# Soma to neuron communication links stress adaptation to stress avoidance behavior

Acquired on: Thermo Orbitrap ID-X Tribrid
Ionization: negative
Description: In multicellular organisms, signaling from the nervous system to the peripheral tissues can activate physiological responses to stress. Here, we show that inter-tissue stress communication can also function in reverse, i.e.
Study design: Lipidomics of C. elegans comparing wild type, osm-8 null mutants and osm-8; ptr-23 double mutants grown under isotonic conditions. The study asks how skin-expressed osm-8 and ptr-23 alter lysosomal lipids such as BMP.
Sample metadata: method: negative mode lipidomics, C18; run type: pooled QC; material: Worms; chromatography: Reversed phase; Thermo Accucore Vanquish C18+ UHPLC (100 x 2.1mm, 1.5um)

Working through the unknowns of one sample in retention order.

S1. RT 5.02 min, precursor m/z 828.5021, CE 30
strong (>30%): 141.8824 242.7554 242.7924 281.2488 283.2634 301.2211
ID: A weak lead: PS 35:4, C41H72NO10P, [M+CH3COO]-. Some main peaks are unassigned, so the spectrum may be mixed.

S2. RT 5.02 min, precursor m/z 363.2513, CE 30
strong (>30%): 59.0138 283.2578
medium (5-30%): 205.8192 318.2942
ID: Ion formula probably C20H36NaO4-. Another ion of the same compound would help confirm this. Some main peaks are unassigned, so the spectrum may be mixed.

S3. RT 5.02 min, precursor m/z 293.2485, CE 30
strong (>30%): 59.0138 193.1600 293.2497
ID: Ion formula probably C19H33O2-. Possibly formed in the source. The spectrum may be mixed.
Annotated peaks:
59.0138 = C2H3O2-
193.1600 = C13H21O-
293.2497 = C19H33O2- (precursor)

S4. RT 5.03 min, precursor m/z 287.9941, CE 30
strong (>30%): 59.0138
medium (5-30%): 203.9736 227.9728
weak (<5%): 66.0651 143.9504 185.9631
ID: Precursor loses C2H4O2 to 227.9728. Formula candidates: C8H8N3O5P2- (85% of fragment height); C6H11NO8PS- (68% of fragment height). The first would be C8H9N3O5P2 as [M-H]-. Under C8H8N3O5P2-: peaks explained: 227.9728 C6H4N3O3P2-, 203.9736 C4H4N3O3P2-, 59.0138 C2H3O2-.

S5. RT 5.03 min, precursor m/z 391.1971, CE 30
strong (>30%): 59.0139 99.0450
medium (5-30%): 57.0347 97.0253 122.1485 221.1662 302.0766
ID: Ion formula probably C18H31O9-. This scan alone may not settle the call.
Annotated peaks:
57.0347 = C3H5O-
59.0139 = C2H3O2-
99.0450 = C5H7O2-

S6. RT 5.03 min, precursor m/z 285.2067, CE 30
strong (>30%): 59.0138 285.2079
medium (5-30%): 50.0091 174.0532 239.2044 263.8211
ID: C16H29O4-; most likely C16H30O4 as [M-H]-. No structure assigned. The spectrum may be mixed.

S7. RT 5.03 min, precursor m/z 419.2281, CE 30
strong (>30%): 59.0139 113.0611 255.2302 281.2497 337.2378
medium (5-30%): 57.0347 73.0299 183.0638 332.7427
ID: Composition C20H35O9-; not identified further. This scan alone may not settle the call. The spectrum may be mixed.

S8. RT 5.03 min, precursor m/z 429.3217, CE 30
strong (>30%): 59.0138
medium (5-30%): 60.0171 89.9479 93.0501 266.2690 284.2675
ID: Ion formula probably C24H45O6-.
Annotated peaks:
59.0138 = C2H3O2-

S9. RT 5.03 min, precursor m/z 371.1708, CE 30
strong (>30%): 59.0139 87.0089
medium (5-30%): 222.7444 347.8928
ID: Ion formula probably C18H27O8-. The spectrum may be mixed.
Annotated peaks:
59.0139 = C2H3O2-
87.0089 = C3H3O3-

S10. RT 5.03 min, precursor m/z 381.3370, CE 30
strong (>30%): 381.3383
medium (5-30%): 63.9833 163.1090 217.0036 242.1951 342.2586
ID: Ion formula probably C24H45O3-. This scan alone may not settle the call. The spectrum may be mixed.

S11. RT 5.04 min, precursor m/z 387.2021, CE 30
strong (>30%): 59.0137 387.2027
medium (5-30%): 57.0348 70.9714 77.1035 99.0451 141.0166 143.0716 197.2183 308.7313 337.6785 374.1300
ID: Ion formula probably C19H31O8-. The spectrum may be mixed.
Annotated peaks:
57.0348 = C3H5O-
59.0137 = C2H3O2-
99.0451 = C5H7O2-
143.0716 = C7H11O3-
387.2027 = C19H31O8- (precursor)

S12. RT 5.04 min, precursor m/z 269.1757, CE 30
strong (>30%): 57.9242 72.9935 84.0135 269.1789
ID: Ion formula probably C15H25O4-. The spectrum may be mixed.

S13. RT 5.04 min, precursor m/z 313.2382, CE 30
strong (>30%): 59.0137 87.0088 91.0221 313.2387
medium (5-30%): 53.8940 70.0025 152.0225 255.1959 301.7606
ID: Ion formula probably C18H33O4-. The spectrum may be mixed.
Annotated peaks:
59.0137 = C2H3O2-
87.0088 = C3H3O3-
255.1959 = C15H27O3- loss of C3H6O
313.2387 = C18H33O4- (precursor)

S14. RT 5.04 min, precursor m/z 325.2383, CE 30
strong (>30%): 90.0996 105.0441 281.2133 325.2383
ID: Ion formula probably C19H33O4-. The spectrum may be mixed.

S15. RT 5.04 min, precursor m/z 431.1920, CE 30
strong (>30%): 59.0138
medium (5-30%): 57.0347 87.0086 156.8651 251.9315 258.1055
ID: Ion formula probably C20H31O10-. The spectrum may be mixed.
Annotated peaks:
57.0347 = C3H5O-
59.0138 = C2H3O2-
87.0086 = C3H3O3-
